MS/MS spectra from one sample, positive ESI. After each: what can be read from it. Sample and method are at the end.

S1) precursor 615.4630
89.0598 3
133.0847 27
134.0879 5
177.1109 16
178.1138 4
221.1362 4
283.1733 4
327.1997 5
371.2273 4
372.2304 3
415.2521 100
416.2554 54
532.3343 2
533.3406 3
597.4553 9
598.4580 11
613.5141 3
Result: Formula candidates: C35H67O6S+ (score 0.10, explains 79%). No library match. Retention time: 2.0 min.

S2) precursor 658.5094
89.0605 1
133.0853 4 C6H13O3+
177.1110 3 C8H17O4+
221.1371 1 C10H21O5+
371.2251 1
415.2509 1 C18H39O10+
459.2785 19 C20H43O11+
485.2623 7
544.3360 12
641.4794 2 C33H69O11+ (NH3 lost)
656.4026 1
658.5073 100 C33H72NO11+ (precursor)
Result: Ion formula probably C33H72NO11+. A better scan would help confirm this. Confidence 0.69. Retention time: 1.9 min.
Chance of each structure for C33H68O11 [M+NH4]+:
CCCCCCCCCCCC(C)OCCOCCOCCOCCOCCOCCOCCOCCOCCOCCO (18%)
C13-Alcohol-10-ethoxylate, CCCCCCCCCCCCCOCCOCCOCCOCCOCCOCCOCCOCCOCCOCCO (7%)
none of these (75%)

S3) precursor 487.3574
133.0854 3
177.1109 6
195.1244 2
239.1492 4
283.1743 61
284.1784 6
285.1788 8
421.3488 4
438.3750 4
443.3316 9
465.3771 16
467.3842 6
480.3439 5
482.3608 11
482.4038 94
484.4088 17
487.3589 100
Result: Ion formula probably C25H52NaO7+. Retention time: 2.1 min.

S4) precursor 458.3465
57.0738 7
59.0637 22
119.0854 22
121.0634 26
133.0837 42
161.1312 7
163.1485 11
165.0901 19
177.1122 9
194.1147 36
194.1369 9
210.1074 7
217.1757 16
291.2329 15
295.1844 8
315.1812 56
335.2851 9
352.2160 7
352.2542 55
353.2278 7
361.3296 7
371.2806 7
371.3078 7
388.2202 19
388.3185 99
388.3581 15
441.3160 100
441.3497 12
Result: The ion is C25H48NO6+. A better scan would help confirm this. Retention time: 1.6 min.

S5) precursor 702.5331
89.0599 1
133.0852 4 C6H13O3+
177.1112 3 C8H17O4+
184.0718 1
221.1374 1 C10H21O5+
415.2519 1
459.2771 1 C20H43O11+
503.3048 17 C22H47O12+
504.3437 1
522.3532 15
594.3036 5
594.3726 1
642.3057 1
685.5053 2 C35H73O12+ (NH3 lost)
700.2824 1
702.5351 100 C35H76NO12+ (precursor)
Result: Ion formula probably C35H76NO12+. Confidence 0.61. Retention time: 1.8 min.
Chance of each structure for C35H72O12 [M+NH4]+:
CCCCCCCCCCCCCOCCOCCOCCOCCOCCOCCOCCOCCOCCOCCOCCO (17%)
CCCCCCCCCCCC(C)OCCOCCOCCOCCOCCOCCOCCOCCOCCOCCOCCO (in silico) (6%)
none of these (77%)

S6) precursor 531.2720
117.0695 1
119.0854 45 C9H11+
133.0643 10 C9H9O+
235.1470 3 C18H19+
243.1002 2
263.1270 4 C15H19O4+
307.1164 4 C16H19O6+
397.1999 6 C24H29O5+
411.1793 5 C24H27O6+
531.2727 100 C33H39O6+ (precursor)
Result: Ion formula probably C33H39O6+. This ion alone may not settle the call. Confidence 0.85. Retention time: 2.1 min.

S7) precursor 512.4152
89.0598 7 C4H9O2+
133.0637 4 C9H9O+
133.0851 47 C6H13O3+
135.0798 2
147.0862 2
177.1109 15 C8H17O4+
189.1256 21
221.1378 2
239.1433 3
239.1577 2
247.2100 2
283.1736 2
291.2363 2
313.2739 3
318.1535 2
327.1999 55 C14H31O8+
359.2073 4
361.2682 4
407.3366 14 C22H47O6+
424.3411 20 C25H46NO4+ (CH12O4 lost)
443.2755 3
485.3429 9
495.3887 17 C26H55O8+ (NH3 lost)
502.2654 2
502.2874 18
502.3304 2
502.3554 35
512.4130 100 C26H58NO8+ (precursor)
Result: Ion formula probably C26H58NO8+. Confidence 0.76. Retention time: 1.5 min.

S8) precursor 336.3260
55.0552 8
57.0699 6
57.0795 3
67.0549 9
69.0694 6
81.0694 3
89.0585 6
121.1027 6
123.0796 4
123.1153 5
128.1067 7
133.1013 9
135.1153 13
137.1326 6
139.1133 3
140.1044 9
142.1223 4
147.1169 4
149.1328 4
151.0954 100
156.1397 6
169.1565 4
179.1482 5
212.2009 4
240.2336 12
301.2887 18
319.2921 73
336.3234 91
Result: Ion formula probably C22H42NO+. Much of the strong signal is not assigned to this ion. Retention time: 2.0 min.

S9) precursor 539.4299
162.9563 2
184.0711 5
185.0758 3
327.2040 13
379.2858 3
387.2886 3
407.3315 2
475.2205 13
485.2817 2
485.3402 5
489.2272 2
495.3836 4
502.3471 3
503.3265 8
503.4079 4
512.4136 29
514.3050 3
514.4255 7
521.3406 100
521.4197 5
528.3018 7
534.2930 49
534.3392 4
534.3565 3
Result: Ion formula probably C32H59O6+. A better scan would help confirm this. Much of the strong signal is not assigned to this ion. Retention time: 1.6 min.

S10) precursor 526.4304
89.0604 5
133.0854 13
177.1115 5
184.0724 3
185.0758 1
186.0775 1
221.1379 1
239.1483 1
283.1732 2
321.0289 2
327.2018 47 C14H31O8+
377.0895 7
433.1523 7
453.1244 1
482.4032 2
487.3588 4
489.2142 7
494.3492 2
509.1824 3
509.4034 7 C27H57O8+ (NH3 lost)
512.2009 1
512.3603 27
524.7526 1
526.4313 100 C27H60NO8+ (precursor)
Result: Ion formula probably C27H60NO8+. Confidence 0.53. Retention time: 2.1 min.

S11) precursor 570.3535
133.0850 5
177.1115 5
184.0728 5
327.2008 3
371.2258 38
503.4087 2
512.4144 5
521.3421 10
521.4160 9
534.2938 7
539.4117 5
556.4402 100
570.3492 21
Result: Ion formula probably C30H53NO7P+. A better scan would help confirm this. Much of the strong signal is not assigned to this ion. Retention time: 1.6 min.

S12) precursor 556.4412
89.0605 3
133.0852 11 C6H13O3+
177.1116 5 C8H17O4+
184.0722 1
221.1375 1 C10H21O5+
283.1743 1
327.2003 3 C14H31O8+
371.2267 33 C16H35O9+
391.3575 1
475.2207 2
502.3693 1
503.3304 1
503.4064 2
512.4119 5
514.4196 1
521.3409 17
521.4166 7
528.3019 1
534.2931 9
539.4135 7 C28H59O9+ (NH3 lost)
556.4409 100 C28H62NO9+ (precursor)
Result: [M+NH4]+ of C28H58O9; a weak lead is Octaethylene glycol monododecyl ether, CCCCCCCCCCCCOCCOCCOCCOCCOCCOCCOCCOCCO or something close to it. Class: Organooxygen compounds. A better scan would help confirm this. Confidence 0.51. Retention time: 1.6 min.
Chance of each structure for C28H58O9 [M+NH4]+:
Octaethylene glycol monododecyl ether, CCCCCCCCCCCCOCCOCCOCCOCCOCCOCCOCCOCCO (51%)
CCCCCCCCCCC(C)OCCOCCOCCOCCOCCOCCOCCOCCO (in silico) (3%)
none of these (46%)

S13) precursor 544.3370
104.1071 2 C5H14NO+
146.9809 2 C2H5NaO4P+
184.0723 2
339.2884 2 C21H39O3+
485.2625 39 C23H43NaO7P+ (C3H9N lost)
505.3472 1
523.3569 17
544.3360 100 C26H52NNaO7P+ (precursor)
Result: Ion C26H52NNaO7P+, likely [M+Na]+ of C26H52NO7P; structure open. Class: Glycerophospholipids. Confidence 0.99. Retention time: 1.9 min.

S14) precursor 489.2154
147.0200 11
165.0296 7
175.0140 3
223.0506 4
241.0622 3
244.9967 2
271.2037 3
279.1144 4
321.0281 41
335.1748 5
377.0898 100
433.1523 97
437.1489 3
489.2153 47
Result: Neutral losses: C4H8 to 433.1523. Formula candidates: C28H35NaO4P+ (score 0.17, explains 94%). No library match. Retention time: 2.2 min.

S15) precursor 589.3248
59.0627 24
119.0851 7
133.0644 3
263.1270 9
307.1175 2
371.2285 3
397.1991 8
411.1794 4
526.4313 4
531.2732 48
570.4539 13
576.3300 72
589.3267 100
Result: Ion formula probably C35H45N2O6+. This ion alone may not settle the call. Retention time: 2.1 min.

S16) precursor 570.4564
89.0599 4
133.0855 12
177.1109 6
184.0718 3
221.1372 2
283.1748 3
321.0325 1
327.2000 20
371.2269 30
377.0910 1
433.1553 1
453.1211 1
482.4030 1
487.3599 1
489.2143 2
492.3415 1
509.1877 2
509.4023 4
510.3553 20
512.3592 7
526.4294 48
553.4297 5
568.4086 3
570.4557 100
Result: The ion is C29H64NO9+. A better scan would help confirm this. Retention time: 2.1 min.

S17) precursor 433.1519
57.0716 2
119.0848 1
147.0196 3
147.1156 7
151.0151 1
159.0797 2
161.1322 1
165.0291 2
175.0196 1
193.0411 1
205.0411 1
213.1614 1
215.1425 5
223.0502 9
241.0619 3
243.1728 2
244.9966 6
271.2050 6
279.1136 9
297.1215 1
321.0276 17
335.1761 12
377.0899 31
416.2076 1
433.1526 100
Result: Neutral losses: C4H8 to 377.0899, H3PO4 to 335.1761. Fragments with one fitting formula: 147.1156 C11H15+. Formula candidates: C21H26N2O6P+ (score 0.32, explains 83%); C24H27NaO4P+ (score 0.08, explains 92%). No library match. Retention time: 2.1 min.

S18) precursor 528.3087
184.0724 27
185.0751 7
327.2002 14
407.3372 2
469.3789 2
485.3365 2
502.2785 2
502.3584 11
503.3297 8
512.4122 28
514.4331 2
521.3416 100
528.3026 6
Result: The ion is C27H47NO7P+. A better scan would help confirm this. Much of the strong signal is not assigned to this ion. Retention time: 1.6 min.

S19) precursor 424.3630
89.0605 7
133.0854 19
151.0958 2
177.1114 5
195.1222 3
239.1488 100 C10H23O6+
407.3363 41 C22H47O6+ (NH3 lost)
424.3627 72 C22H50NO6+ (precursor)
Result: [M+NH4]+ of C22H46O6; probably Laureth-5, CCCCCCCCCCCCOCCOCCOCCOCCOCCO or a near isomer. Class: Organooxygen compounds. Confidence 0.78. Retention time: 1.7 min.
Chance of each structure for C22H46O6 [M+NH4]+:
Laureth-5, CCCCCCCCCCCCOCCOCCOCCOCCOCCO (78%)
CCCCCCCCCCC(C)OCCOCCOCCOCCOCCO (4%)
none of these (18%)

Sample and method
Species: Homo sapiens
Material: plasma
Project: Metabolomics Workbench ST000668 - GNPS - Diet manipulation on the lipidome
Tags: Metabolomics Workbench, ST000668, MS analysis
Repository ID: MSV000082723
